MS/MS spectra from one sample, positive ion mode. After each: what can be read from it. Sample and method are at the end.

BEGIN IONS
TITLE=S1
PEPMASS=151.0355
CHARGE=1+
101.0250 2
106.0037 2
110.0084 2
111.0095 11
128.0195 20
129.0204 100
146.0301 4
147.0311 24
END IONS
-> Probably not a sample metabolite as such: magnesium adduct ion, MgC5H7N2O2+. A better scan would help confirm this. tR 45 s.

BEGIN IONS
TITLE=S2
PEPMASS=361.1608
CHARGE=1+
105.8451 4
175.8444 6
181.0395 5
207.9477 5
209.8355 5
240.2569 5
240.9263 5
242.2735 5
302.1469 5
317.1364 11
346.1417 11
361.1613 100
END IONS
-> Composition C15H25N2O8+; not identified further. A better scan would help confirm this. tR 71 s.

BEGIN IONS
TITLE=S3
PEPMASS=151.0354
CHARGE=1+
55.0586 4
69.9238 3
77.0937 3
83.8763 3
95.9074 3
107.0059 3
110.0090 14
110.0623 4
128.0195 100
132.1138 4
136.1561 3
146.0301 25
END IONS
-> Probably not a sample metabolite as such: magnesium adduct ion, MgC5H7N2O2+. tR 48 s.

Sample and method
Source given for the study: environmental samples
Study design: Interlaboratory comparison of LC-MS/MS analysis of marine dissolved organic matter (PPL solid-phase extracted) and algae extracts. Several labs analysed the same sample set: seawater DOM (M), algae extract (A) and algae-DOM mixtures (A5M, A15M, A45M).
Method: laboratory 4
Extract: PPL solid-phase extraction
Material: algae extract 5% in marine DOM
Data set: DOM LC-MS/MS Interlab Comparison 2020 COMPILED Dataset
